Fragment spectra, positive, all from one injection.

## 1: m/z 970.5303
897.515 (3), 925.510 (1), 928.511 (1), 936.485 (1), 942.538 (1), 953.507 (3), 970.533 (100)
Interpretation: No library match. No formula scored well. Precursor loses NH3 to 953.507, CO to 942.538, CH3NO to 925.510. RT 464 s.

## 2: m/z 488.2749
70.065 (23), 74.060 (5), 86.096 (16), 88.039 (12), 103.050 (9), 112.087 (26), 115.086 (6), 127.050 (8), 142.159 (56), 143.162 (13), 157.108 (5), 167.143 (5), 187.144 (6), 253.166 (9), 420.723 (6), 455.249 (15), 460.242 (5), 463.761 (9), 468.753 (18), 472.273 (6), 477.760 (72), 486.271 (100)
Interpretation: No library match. No formula scored well. Low-mass fragments fit 142.159 C9H20N+, 127.050 C5H7N2O2+, 115.086 C5H11N2O+, 103.050 C3H7N2O2+, 88.039 C3H6NO2+, 86.096 C5H12N+, 74.060 C3H8NO+, 70.065 C4H8N+. RT 466 s.

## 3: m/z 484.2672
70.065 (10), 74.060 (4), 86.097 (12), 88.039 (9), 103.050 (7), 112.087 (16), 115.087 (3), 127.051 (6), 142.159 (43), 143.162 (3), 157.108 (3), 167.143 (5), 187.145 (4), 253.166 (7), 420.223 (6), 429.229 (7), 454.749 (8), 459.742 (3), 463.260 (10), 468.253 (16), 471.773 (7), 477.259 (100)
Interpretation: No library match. No formula scored well. Low-mass fragments fit 142.159 C9H20N+, 103.050 C3H7N2O2+, 88.039 C3H6NO2+, 86.097 C5H12N+, 70.065 C4H8N+. RT 469 s.

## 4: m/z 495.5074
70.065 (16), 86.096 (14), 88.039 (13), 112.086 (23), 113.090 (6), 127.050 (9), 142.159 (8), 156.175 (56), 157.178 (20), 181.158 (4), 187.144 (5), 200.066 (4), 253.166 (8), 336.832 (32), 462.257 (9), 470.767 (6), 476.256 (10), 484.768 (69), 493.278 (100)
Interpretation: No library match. No formula scored well. Low-mass fragments fit 156.175 C10H22N+, 142.159 C9H20N+, 112.086 C5H10N3+, 88.039 C3H6NO2+, 86.096 C5H12N+, 70.065 C4H8N+. RT 471 s.

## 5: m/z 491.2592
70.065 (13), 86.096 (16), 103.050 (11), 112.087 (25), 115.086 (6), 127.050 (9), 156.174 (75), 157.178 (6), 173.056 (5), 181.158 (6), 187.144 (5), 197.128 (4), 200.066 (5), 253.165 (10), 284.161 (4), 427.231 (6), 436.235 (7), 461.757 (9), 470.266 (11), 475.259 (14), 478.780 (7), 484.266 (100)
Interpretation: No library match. No formula scored well. Low-mass fragments fit 156.174 C10H22N+, 127.050 C5H7N2O2+, 115.086 C5H11N2O+, 103.050 C3H7N2O2+, 86.096 C5H12N+, 70.065 C4H8N+. RT 474 s.

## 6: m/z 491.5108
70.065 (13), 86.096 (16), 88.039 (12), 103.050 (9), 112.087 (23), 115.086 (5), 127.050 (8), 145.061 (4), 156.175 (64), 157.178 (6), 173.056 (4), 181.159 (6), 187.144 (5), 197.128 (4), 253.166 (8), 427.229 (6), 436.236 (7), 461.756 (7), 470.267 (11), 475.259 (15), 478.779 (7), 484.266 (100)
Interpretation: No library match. No formula scored well. Low-mass fragments fit 156.175 C10H22N+, 103.050 C3H7N2O2+, 88.039 C3H6NO2+, 86.096 C5H12N+, 70.065 C4H8N+. RT 475 s.

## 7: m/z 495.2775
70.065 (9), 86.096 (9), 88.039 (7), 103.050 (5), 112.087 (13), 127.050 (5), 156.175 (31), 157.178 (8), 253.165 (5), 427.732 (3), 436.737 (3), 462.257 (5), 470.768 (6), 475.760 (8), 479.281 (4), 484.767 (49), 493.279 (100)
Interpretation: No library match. No formula scored well. Low-mass fragments fit 156.175 C10H22N+, 127.050 C5H7N2O2+, 112.087 C5H10N3+, 88.039 C3H6NO2+, 86.096 C5H12N+, 70.065 C4H8N+. RT 495 s.

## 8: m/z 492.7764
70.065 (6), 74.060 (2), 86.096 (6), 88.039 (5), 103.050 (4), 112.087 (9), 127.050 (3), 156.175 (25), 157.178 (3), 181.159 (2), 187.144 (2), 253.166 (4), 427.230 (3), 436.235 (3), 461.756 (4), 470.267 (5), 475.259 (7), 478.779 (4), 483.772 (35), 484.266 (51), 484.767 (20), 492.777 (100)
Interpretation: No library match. No formula scored well. Low-mass fragments fit 156.175 C10H22N+, 127.050 C5H7N2O2+, 103.050 C3H7N2O2+, 88.039 C3H6NO2+, 86.096 C5H12N+, 70.065 C4H8N+. RT 508 s.

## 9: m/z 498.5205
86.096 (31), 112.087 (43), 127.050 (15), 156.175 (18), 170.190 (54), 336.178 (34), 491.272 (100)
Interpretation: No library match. No formula scored well. Low-mass fragments fit 170.190 C11H24N+, 156.175 C10H22N+, 127.050 C5H7N2O2+, 112.087 C5H10N3+, 86.096 C5H12N+. RT 514 s.

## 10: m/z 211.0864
115.054 (4, C9H7+), 167.062 (11), 169.076 (54, C11H9N2+), 193.076 (44, C13H9N2+), 211.086 (100, precursor)
Interpretation: Likely 1-acetyl beta carboline, CC(=O)c1nccc2c1[nH]c1ccccc12 (C13H10N2O, [M+H]+). RT 516 s.
Ranked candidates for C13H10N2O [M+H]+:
  0.74 1-acetyl beta carboline, CC(=O)c1nccc2c1[nH]c1ccccc12
  0.05 1-(3H-benzo[e]benzimidazol-2-yl)ethanone, CC(=O)c1nc2c(ccc3ccccc32)[nH]1
  0.21 other

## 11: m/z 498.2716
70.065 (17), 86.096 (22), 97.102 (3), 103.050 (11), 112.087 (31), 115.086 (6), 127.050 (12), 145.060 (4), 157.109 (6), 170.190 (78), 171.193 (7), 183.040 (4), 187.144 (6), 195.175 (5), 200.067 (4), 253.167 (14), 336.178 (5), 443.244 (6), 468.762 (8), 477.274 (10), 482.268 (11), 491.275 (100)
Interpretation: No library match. No formula scored well. Low-mass fragments fit 170.190 C11H24N+, 115.086 C5H11N2O+, 103.050 C3H7N2O2+, 86.096 C5H12N+, 70.065 C4H8N+. RT 528 s.

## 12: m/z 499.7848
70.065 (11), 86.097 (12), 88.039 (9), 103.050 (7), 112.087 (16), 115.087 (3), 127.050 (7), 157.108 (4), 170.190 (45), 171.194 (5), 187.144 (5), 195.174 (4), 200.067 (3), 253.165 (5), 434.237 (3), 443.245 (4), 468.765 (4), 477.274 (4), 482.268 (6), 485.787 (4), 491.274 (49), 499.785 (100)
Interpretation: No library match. No formula scored well. Low-mass fragments fit 170.190 C11H24N+, 127.050 C5H7N2O2+, 115.087 C5H11N2O+, 112.087 C5H10N3+, 103.050 C3H7N2O2+, 88.039 C3H6NO2+, 86.097 C5H12N+, 70.065 C4H8N+. RT 539 s.

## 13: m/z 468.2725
67.054 (5, C5H7+), 81.070 (15, C6H9+), 95.086 (18, C7H11+), 98.984 (5, H4O4P+), 107.086 (4, C8H11+), 109.101 (10, C8H13+), 119.085 (5, C9H11+), 123.117 (6, C9H15+), 133.101 (7, C10H13+), 147.116 (4, C11H15+), 161.134 (3), 217.195 (4, C16H25+), 278.248 (10, C18H32NO+), 309.242 (100, C19H33O3+), 450.261 (45, C21H41NO7P+)
Interpretation: A weak lead: LPE 16:1;O, C21H42NO8P, [M+H]+. RT 565 s.

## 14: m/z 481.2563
67.054 (5, C5H7+), 81.070 (15, C6H9+), 98.984 (21, H4O4P+), 109.101 (9, C8H13+), 133.102 (5, C10H13+), 155.010 (11, C3H8O5P+), 173.021 (6, C3H10O6P+), 235.205 (7, C16H27O+), 309.242 (100, C19H33O3+)
Interpretation: Likely the lipid LPG 16:2 (C22H41O9P, [M+H]+). RT 569 s.

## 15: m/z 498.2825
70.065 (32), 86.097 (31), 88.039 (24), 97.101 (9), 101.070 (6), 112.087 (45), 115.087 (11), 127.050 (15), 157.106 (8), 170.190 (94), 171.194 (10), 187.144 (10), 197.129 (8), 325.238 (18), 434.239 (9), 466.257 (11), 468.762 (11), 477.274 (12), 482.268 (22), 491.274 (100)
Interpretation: Ion formula C22H45NO9P+; adduct and structure open. This ion alone may not settle the call. RT 572 s.

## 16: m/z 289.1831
67.054 (13, C5H7+), 81.070 (33, C6H9+), 95.086 (38, C7H11+), 109.101 (17, C8H13+), 121.101 (11, C9H13+), 123.117 (4, C9H15+), 189.165 (7), 271.173 (100, C15H27O2S+), 289.184 (6, precursor)
Interpretation: Likely formula C15H28O3S ([M+H]+, ion C15H29O3S+). RT 576 s.

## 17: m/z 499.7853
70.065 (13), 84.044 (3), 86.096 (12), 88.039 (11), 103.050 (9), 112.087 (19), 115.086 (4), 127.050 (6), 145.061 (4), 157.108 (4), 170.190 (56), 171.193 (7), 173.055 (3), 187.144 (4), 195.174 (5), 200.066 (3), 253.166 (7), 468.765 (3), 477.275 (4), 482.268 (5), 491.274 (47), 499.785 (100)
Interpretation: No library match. No formula scored well. Low-mass fragments fit 173.055 C6H9N2O4+, 170.190 C11H24N+, 157.108 C6H13N4O+, 127.050 C5H7N2O2+, 115.086 C5H11N2O+, 103.050 C3H7N2O2+, 88.039 C3H6NO2+, 86.096 C5H12N+, 84.044 C4H6NO+, 70.065 C4H8N+. RT 583 s.

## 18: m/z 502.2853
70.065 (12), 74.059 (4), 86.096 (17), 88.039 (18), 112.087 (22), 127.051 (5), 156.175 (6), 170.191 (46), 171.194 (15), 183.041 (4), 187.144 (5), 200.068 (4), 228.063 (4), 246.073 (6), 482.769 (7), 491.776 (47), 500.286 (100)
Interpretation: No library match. No formula scored well. Low-mass fragments fit 170.191 C11H24N+, 156.175 C10H22N+, 88.039 C3H6NO2+, 86.096 C5H12N+, 70.065 C4H8N+. RT 589 s.

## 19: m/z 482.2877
81.070 (10, C6H9+), 95.086 (13, C7H11+), 109.101 (11, C8H13+), 121.102 (4, C9H13+), 147.118 (5), 323.258 (100, C20H35O3+), 446.267 (18, C22H41NO6P+), 464.277 (80, C22H43NO7P+)
Interpretation: A weak lead: LPE 17:1;O, C22H44NO8P, [M+H]+. RT 602 s.

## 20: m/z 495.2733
67.054 (5, C5H7+), 81.070 (12, C6H9+), 98.984 (19, H4O4P+), 109.100 (7, C8H13+), 155.011 (10, C3H8O5P+), 247.057 (7, C6H16O8P+), 323.257 (100, C20H35O3+)
Interpretation: A weak lead: LPG 17:2, C23H43O9P, [M+H]+. RT 603 s.

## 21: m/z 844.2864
72.081 (7, C4H10N+), 131.049 (32, C9H7O+), 184.959 (5, C7H6BrO+), 196.088 (6), 208.959 (100, C9H6BrO+), 210.957 (64), 214.118 (18, C9H16N3O3+), 224.084 (6), 229.093 (8), 246.145 (12), 303.001 (11), 305.000 (9), 329.145 (8), 343.161 (4), 360.187 (8), 386.039 (4), 457.112 (10), 459.256 (97), 460.259 (16), 827.259 (10, C38H48BrN6O10+), 829.258 (9), 844.286 (31, precursor)
Interpretation: Tentatively Philipimycin, CCC(C)C1NC(=O)C(CC(N)=O)NC(=O)C(CC(N)=O)NC(=O)C(C(C)C)NC(=O)C(NC(=O)C=CC=CC=CC=Cc2ccc(O)c(Br)c2)C(C)OC1=O or a related isomer (C38H50BrN7O10, [M+H]+). Likely class: Peptidomimetics. RT 618 s.
Ranked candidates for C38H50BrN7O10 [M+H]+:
  0.14 Philipimycin, CCC(C)C1NC(=O)C(CC(N)=O)NC(=O)C(CC(N)=O)NC(=O)C(C(C)C)NC(=O)C(NC(=O)C=CC=CC=CC=Cc2ccc(O)c(Br)c2)C(C)OC1=O
  0.11 Bromoalterochromide A', CC(C)CC1NC(=O)C(CC(N)=O)NC(=O)C(CC(N)=O)NC(=O)C(C(C)C)NC(=O)C(NC(=O)C=CC=CC=CC=Cc2ccc(O)c(Br)c2)C(C)OC1=O
  0.75 other

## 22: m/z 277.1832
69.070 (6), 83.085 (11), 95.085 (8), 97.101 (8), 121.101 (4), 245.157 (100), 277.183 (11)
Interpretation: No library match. Formula candidates: C14H29O3S+ 0.73. Top candidate: [M+H]+ of C14H28O3S. Under C14H29O3S+: fragments: 245.157 C13H25O2S+, 121.101 C9H13+, 97.101 C7H13+, 95.085 C7H11+, 83.085 C6H11+, 69.070 C5H9+. Precursor loses CH4O to 245.157. RT 622 s.

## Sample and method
Source: Pseudoalteromonas
Instrument: impact II
Medium: agar
Strain: Of5-H5
Extract: Lyophilized
Study: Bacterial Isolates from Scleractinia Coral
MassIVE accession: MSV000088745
